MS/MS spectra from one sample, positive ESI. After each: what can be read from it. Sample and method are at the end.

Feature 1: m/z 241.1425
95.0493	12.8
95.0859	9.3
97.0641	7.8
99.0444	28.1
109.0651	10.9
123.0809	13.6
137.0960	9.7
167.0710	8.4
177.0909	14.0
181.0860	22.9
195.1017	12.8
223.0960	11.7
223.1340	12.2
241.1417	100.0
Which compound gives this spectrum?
Losses from the precursor: C2H6O to 195.1017. By mass alone: 109.0651 C7H9O+, 99.0444 C5H7O2+, 95.0493 C6H7O+. It comes off at 104 s.

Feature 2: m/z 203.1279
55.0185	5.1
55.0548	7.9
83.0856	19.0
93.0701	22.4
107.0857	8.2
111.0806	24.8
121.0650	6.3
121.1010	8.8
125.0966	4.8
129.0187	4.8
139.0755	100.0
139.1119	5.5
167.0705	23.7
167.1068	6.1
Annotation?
Tentatively Sebacic acid, O=C(O)CCCCCCCCC(=O)O or a related isomer (C10H18O4, [M+H]+). Estimated probability 0.52. It comes off at 109 s.
Possible structures for C10H18O4 [M+H]+ (probability): 43% Sebacic acid, O=C(O)CCCCCCCCC(=O)O | 57% none of these

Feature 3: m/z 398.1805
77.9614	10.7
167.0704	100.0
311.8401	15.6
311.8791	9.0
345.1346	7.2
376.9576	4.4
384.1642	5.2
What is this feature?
Tentative composition C19H28NO8+. This scan alone may not settle the call. Estimated probability 0.84. It comes off at 110 s.

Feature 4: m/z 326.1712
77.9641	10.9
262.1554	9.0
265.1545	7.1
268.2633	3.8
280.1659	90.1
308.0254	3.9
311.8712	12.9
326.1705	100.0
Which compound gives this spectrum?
Losses from the precursor: CH2O2 to 280.1659, CH2O2 + H2O to 262.1554. Tentative composition C15H24N3O5+. Estimated probability 0.74. It comes off at 112 s.
Possible structures for C15H23N3O5 [M+H]+ (probability): 12% CCCCC(NC(=O)CN1C(=O)NC(C)(C2CC2)C1=O)C(=O)O | 88% none of these

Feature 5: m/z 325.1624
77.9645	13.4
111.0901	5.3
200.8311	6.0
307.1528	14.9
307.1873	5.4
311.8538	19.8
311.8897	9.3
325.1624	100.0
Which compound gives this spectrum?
Losses from the precursor: H2O to 307.1528. Ion formula C15H26NaO6+; adduct and structure open. This scan alone may not settle the call. It comes off at 113 s.

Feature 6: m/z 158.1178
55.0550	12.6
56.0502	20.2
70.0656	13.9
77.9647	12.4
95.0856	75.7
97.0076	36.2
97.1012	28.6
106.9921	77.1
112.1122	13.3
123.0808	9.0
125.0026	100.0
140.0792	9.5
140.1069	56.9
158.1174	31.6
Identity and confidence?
Losses from the precursor: H2O to 140.1069, CH2O2 to 112.1122. Ion formula C8H16NO2+; adduct and structure open. It comes off at 114 s.

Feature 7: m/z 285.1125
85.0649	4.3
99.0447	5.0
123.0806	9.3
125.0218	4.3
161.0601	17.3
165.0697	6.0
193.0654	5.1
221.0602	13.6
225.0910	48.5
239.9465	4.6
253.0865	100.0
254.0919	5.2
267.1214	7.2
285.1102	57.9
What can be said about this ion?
Losses from the precursor: CH4O to 253.0865, C2H4O2 to 225.0910. Candidate ion formulas, none certain: C17H17O4+ (score 0.85, explains 64%). Top candidate: [M+H]+ of C17H16O4. It comes off at 117 s.

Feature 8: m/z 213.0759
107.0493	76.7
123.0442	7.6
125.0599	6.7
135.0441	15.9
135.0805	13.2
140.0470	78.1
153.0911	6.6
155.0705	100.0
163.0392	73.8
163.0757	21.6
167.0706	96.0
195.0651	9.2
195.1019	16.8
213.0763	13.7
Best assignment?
Losses from the precursor: CH2O2 to 167.0706. [M+H]+ of C10H12O5; best candidate, uncertain: Danielone, COc1cc(C(=O)CO)cc(OC)c1O. Estimated probability 0.67. It comes off at 119 s.
Possible structures for C10H12O5 [M+H]+ (probability): 67% Danielone, COc1cc(C(=O)CO)cc(OC)c1O | 33% none of these

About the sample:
Source: Homo sapiens
Mass spectrometer: Q Exactive
Run details: material: skin swab
Study: Pharm vs Control Skin study
Repository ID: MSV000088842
